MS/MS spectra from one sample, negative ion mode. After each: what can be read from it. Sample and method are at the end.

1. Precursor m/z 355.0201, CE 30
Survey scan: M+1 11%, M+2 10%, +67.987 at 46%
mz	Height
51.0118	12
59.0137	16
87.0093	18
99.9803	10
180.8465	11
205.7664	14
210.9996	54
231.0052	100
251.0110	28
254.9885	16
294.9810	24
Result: Low-mass fragments fit 87.0093 C3H3O3-, 59.0137 C2H3O2-. Elutes at 23.8 min.

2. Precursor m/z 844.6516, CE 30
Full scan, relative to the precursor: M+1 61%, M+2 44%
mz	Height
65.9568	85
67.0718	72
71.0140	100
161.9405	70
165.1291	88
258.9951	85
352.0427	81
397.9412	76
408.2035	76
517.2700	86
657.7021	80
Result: A weak lead: HexCer 39:1;O3, C45H87NO9, [M+CH3COO]-. Much of the strong signal is not assigned to this ion. Elutes at 23.9 min.

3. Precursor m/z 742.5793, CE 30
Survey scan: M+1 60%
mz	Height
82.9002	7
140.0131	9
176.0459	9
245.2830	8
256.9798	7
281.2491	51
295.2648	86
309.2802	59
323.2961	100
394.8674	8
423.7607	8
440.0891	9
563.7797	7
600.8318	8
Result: C42H81NO7P-; most likely C42H82NO7P as [M-H]-. No structure assigned. Class: Glycerophospholipids. Estimated probability 0.94. Elutes at 23.9 min.
Assigned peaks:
- 323.2961 = C21H39O2-
- 309.2802 = C20H37O2-
- 295.2648 = C19H35O2-
- 281.2491 = C18H33O2-

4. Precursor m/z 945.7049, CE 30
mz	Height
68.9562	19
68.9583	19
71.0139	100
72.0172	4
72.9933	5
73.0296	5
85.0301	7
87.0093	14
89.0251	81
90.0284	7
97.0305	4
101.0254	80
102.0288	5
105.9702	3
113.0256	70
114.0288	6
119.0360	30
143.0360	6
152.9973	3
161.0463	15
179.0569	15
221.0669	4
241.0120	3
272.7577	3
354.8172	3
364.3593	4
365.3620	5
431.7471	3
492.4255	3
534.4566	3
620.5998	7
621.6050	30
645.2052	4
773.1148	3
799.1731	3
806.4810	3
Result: Probably Hex2Cer 40:1;O2, C52H99NO13, as [M-H]-. What was isolated is the M+1 isotope of that ion. Estimated probability 0.71. Elutes at 23.9 min.

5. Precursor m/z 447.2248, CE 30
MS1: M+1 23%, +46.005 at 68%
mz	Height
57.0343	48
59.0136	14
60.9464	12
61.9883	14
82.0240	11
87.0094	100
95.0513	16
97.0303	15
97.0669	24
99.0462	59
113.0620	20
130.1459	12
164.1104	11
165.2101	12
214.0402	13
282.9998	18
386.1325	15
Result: Ion formula probably C21H35O10-. This scan alone may not settle the call. Estimated probability 0.73. Elutes at 23.9 min.
Assigned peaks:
- 99.0462 = C5H7O2-
- 97.0669 = C6H9O-
- 97.0303 = C5H5O2-
- 95.0513 = C6H7O-
- 87.0094 = C3H3O3-
- 59.0136 = C2H3O2-
- 57.0343 = C3H5O-

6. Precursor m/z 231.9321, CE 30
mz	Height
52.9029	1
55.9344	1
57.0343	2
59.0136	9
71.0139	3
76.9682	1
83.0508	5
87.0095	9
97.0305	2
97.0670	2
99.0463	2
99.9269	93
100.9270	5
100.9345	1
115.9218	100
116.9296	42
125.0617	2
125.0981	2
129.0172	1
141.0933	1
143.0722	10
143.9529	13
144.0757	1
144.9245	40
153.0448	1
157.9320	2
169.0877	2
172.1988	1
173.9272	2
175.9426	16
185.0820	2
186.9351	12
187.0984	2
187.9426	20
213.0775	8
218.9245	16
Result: Reads as inorganic or metal-containing ion. Estimated probability 0.80. Elutes at 24.0 min.

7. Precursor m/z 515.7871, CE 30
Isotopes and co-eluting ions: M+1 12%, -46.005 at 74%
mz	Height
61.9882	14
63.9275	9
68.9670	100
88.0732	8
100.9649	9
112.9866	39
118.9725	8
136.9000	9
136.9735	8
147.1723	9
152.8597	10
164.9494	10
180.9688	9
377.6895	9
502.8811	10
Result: Reads as inorganic or metal-containing ion. Estimated probability 0.65. Elutes at 24.3 min.

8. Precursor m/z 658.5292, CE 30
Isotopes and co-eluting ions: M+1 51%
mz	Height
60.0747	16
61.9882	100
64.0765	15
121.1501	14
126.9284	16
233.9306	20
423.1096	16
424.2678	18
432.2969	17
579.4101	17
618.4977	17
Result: Formula candidates: C37H72NO8- (score 0.09, explains 36%). Elutes at 24.4 min.

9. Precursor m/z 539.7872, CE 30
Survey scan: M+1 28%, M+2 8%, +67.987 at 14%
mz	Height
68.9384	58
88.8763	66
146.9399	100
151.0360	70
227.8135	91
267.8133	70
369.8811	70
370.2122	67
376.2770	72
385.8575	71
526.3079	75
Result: Reads as inorganic or metal-containing ion. Estimated probability 0.65. Elutes at 24.5 min.

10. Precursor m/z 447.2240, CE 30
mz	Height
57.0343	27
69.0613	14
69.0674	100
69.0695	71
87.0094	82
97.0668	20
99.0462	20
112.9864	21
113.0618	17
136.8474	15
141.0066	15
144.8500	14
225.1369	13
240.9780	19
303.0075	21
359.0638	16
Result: Low-mass fragments fit 87.0094 C3H3O3-, 57.0343 C3H5O-. The spectrum may be mixed. Elutes at 24.8 min.

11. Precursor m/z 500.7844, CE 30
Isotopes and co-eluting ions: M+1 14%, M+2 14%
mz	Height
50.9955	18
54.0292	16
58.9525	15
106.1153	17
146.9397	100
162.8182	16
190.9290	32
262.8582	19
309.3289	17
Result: Reads as inorganic or metal-containing ion. Estimated probability 0.65. Elutes at 24.9 min.

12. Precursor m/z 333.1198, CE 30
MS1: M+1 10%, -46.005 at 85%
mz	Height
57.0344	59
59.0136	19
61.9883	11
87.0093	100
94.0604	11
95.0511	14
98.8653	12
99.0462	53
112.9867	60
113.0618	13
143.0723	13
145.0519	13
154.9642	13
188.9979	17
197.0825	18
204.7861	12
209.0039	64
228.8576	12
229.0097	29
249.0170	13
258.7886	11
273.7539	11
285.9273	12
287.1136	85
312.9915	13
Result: Neutral losses: CH2O2 to 287.1136. Low-mass fragments fit 87.0093 C3H3O3-, 59.0136 C2H3O2-, 57.0344 C3H5O-. Elutes at 25.2 min.

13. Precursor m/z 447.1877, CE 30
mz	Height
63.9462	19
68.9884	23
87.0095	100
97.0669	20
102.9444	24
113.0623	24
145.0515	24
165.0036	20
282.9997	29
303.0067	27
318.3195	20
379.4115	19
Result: Ion formula probably C20H31O11-. Much of the strong signal is not assigned to this ion. The spectrum may be mixed. Elutes at 25.3 min.

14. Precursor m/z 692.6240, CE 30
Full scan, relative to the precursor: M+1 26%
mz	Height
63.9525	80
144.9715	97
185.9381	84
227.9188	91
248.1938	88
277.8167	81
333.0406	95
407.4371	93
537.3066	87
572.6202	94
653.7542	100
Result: Reads as inorganic or metal-containing ion. Estimated probability 0.65. Elutes at 25.7 min.

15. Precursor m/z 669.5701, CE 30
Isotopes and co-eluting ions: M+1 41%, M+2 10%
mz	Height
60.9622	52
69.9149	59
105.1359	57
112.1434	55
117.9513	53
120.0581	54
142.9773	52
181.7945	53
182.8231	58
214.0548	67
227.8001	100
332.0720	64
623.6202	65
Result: Reads as inorganic or metal-containing ion. Estimated probability 0.65. Elutes at 25.9 min.

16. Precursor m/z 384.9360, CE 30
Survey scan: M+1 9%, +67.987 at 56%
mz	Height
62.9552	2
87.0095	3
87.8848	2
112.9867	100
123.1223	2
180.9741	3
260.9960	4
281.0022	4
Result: Reads as salt cluster ion (C6O6F9Na2-). Estimated probability 0.96. Elutes at 26.0 min.

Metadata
Source: Homo sapiens
Mass spectrometer: Thermo Q Exactive Orbitrap
Material: pancreatic cancer cells
Strain: MiaPaCa-2
Extract: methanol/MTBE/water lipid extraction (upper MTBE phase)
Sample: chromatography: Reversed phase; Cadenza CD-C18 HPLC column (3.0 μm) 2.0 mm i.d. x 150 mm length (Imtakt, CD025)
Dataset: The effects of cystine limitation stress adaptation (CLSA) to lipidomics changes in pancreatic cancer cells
